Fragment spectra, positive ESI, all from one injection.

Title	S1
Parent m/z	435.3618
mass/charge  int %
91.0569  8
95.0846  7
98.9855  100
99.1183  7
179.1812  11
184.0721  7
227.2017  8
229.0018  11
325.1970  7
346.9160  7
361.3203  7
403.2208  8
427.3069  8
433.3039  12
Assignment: Ion formula C24H52O4P+; adduct and structure open. This scan alone may not settle the call. RT 7.7 min.

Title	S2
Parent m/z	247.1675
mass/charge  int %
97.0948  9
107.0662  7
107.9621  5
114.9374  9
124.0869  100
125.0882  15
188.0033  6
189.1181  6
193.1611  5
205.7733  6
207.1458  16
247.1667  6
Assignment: Tentative composition C12H19N6+. This scan alone may not settle the call. (p = 0.88). RT 7.8 min.
Peak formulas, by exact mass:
  m/z 247.1667 precursor
  m/z 124.0869 C6H10N3+ loss of C6H9N3

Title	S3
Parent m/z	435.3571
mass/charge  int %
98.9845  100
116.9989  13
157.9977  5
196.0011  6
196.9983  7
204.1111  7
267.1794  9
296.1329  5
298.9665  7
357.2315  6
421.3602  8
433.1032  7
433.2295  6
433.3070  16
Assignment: Tentatively Tris(2-ethylhexyl)phosphate, CCCCC(CC)COP(=O)(OCC(CC)CCCC)OCC(CC)CCCC (C24H51O4P, [M+H]+). Class: Organic phosphoric acids and derivatives. This scan alone may not settle the call. (p = 0.52). RT 8.0 min.
Peak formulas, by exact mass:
  m/z 98.9845 H4O4P+
Structure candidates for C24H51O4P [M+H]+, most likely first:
  Tris(2-ethylhexyl)phosphate, CCCCC(CC)COP(=O)(OCC(CC)CCCC)OCC(CC)CCCC, p=0.52
  none of these, p=0.48

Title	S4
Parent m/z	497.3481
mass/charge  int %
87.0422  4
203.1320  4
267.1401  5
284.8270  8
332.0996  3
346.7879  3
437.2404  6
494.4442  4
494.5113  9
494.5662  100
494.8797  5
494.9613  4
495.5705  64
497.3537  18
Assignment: Tentative composition C28H49O7+. This scan alone may not settle the call. Some main peaks are unassigned, so the spectrum may be mixed. RT 8.0 min.

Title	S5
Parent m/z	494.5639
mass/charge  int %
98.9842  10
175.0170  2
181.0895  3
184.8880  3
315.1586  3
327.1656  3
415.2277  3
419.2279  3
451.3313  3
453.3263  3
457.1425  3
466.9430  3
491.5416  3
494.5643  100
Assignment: Tentative composition C34H72N+. This scan alone may not settle the call. RT 8.1 min.

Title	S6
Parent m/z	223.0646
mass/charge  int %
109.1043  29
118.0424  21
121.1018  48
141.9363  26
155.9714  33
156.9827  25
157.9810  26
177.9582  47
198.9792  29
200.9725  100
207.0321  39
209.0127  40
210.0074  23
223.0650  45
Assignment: Tentative composition C9H19S3+. This scan alone may not settle the call. Some main peaks are unassigned, so the spectrum may be mixed. RT 8.2 min.

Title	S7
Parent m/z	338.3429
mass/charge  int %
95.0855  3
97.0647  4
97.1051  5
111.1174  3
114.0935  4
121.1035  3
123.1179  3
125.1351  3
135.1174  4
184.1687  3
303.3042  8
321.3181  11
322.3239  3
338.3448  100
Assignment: Losses from the precursor: H2O + NH3 to 303.3042. Small ions: 135.1174 C10H15+, 111.1174 C8H15+, 95.0855 C7H11+. RT 8.4 min.

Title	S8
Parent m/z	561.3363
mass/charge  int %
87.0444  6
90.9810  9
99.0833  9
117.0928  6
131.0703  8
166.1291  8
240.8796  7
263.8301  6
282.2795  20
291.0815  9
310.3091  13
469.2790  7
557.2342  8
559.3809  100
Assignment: Small ions: 131.0703 C6H11O3+, 87.0444 C4H7O2+. RT 8.6 min.

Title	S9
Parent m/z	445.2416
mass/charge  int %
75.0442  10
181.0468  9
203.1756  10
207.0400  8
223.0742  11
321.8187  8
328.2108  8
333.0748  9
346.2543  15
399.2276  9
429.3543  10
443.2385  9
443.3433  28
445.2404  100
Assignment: Small ions: 75.0442 C3H7O2+. RT 8.7 min.

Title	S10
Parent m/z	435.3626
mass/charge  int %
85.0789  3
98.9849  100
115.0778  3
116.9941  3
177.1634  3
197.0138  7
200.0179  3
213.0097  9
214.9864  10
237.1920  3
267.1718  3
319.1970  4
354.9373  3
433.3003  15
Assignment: Tentatively Tris(2-ethylhexyl)phosphate, CCCCC(CC)COP(=O)(OCC(CC)CCCC)OCC(CC)CCCC (C24H51O4P, [M+H]+). Class: Organic phosphoric acids and derivatives. (p = 0.64). RT 8.7 min.
Peak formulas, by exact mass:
  m/z 98.9849 H4O4P+
Structure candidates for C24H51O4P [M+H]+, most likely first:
  Tris(2-ethylhexyl)phosphate, CCCCC(CC)COP(=O)(OCC(CC)CCCC)OCC(CC)CCCC, p=0.64
  dodecyl dihexyl phosphate, CCCCCCCCCCCCOP(=O)(OCCCCCC)OCCCCCC, p=0.08
  trioctyl phosphate, CCCCCCCCOP(=O)(OCCCCCCCC)OCCCCCCCC, p=0.06
  didodecyl hydrogen phosphate, CCCCCCCCCCCCOP(=O)(O)OCCCCCCCCCCCC, p=0.03
  none of these, p=0.19

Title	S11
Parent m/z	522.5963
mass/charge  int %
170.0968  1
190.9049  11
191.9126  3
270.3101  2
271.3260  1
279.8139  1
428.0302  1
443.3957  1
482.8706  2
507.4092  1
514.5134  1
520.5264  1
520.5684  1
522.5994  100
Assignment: Tentative composition C36H76N+. This scan alone may not settle the call. RT 8.8 min.

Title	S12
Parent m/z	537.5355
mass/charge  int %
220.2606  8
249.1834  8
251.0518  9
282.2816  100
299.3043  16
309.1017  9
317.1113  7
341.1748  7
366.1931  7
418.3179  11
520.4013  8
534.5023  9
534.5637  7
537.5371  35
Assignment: C34H69N2O2+; most likely C34H68N2O2 as [M+H]+. No structure assigned. RT 8.8 min.

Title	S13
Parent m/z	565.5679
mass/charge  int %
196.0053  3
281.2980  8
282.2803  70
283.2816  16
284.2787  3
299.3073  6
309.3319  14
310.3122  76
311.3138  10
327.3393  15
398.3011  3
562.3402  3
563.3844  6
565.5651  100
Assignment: Ion formula C36H73N2O2+; adduct and structure open. This scan alone may not settle the call. RT 8.9 min.

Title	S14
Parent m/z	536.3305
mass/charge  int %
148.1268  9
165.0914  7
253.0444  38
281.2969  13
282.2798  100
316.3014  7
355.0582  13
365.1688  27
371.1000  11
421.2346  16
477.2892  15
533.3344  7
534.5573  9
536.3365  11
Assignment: Small ions: 165.0914 C10H13O2+. RT 8.9 min.

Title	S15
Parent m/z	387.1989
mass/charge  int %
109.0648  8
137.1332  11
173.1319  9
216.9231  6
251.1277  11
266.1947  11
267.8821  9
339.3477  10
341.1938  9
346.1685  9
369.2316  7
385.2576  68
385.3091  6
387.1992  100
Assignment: Losses from the precursor: CH2O2 to 341.1938. Small ions: 173.1319 C13H17+, 137.1332 C10H17+, 109.0648 C7H9O+. RT 9.0 min.

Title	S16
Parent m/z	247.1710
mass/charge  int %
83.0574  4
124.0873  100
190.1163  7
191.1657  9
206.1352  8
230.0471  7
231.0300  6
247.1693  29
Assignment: Tentative composition C16H23O2+. This scan alone may not settle the call. (p = 0.59). RT 9.1 min.

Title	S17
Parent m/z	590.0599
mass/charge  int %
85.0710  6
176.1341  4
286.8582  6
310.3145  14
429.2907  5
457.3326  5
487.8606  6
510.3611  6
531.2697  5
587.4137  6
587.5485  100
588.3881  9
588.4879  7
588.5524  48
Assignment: Likely inorganic or metal-containing ion. This scan alone may not settle the call. (p = 0.76). RT 9.1 min.

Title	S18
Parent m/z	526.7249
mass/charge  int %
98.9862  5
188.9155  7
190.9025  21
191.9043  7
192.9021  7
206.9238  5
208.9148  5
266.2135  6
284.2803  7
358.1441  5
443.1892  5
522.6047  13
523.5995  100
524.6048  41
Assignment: Likely inorganic or metal-containing ion. This scan alone may not settle the call. (p = 0.54). RT 9.2 min.

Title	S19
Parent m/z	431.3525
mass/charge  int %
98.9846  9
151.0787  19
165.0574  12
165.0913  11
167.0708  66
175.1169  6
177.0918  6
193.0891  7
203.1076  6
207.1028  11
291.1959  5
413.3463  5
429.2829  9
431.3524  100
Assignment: Ion formula C28H47O3+; adduct and structure open. This scan alone may not settle the call. (p = 0.93). RT 9.2 min.
Peak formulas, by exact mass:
  m/z 431.3524 precursor
  m/z 291.1959 C18H27O3+ loss of C10H20
  m/z 167.0708 C9H11O3+
  m/z 165.0913 C10H13O2+

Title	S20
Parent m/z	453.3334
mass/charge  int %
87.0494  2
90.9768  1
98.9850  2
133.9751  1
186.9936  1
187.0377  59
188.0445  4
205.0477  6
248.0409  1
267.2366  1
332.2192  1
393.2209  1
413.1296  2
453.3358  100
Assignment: Tentative composition C30H45O3+. This scan alone may not settle the call. (p = 0.88). RT 9.2 min.
Peak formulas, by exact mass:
  m/z 453.3358 precursor
  m/z 187.0377 C11H7O3+

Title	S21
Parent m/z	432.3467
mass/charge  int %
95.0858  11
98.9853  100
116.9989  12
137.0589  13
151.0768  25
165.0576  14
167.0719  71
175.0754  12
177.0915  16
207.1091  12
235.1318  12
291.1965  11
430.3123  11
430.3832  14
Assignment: Small ions: 95.0858 C7H11+. RT 9.3 min.

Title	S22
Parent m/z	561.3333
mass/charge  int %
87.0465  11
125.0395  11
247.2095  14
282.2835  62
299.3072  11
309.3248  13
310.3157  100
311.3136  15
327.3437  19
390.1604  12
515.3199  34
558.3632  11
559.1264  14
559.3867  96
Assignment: Unknown. RT 9.3 min.

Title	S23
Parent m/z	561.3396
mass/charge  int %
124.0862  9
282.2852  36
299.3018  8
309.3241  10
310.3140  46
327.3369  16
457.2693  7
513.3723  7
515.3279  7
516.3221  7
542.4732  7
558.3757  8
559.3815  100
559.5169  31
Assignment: Small ions: 124.0862 C6H10N3+. RT 9.4 min.

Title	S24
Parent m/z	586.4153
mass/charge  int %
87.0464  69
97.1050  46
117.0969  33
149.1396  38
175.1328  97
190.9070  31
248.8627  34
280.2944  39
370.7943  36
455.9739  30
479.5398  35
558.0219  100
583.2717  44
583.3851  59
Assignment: Small ions: 149.1396 C5H17N4O+. RT 9.4 min.

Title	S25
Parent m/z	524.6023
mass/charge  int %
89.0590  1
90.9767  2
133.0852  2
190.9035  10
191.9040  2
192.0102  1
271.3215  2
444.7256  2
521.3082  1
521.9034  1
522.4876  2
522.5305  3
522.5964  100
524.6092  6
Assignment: Likely inorganic or metal-containing ion. (p = 0.80). RT 9.4 min.

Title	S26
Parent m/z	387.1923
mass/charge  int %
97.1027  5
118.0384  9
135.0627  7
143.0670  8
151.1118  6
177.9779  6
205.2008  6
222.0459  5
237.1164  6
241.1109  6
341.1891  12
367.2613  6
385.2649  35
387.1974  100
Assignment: Small ions: 151.1118 C10H15O+. RT 9.4 min.

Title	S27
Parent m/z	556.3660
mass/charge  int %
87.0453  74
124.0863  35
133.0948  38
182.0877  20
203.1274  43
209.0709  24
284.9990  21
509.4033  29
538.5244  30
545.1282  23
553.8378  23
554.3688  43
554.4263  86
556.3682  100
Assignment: Small ions: 124.0863 C6H10N3+. RT 9.4 min.

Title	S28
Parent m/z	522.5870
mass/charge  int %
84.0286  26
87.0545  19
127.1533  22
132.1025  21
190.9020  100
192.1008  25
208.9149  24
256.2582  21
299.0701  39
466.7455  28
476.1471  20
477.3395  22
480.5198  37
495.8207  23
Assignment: Small ions: 132.1025 C6H14NO2+, 87.0545 C3H7N2O+. RT 9.4 min.

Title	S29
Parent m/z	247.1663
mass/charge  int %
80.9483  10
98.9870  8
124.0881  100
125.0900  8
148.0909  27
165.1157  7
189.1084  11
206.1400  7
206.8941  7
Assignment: Ion formula C12H19N6+; adduct and structure open. This scan alone may not settle the call. RT 9.5 min.

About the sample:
Acquired on: maXis
Study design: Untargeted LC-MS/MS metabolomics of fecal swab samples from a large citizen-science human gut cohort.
Run type: blank
Dataset: AmericanGut3K dataset
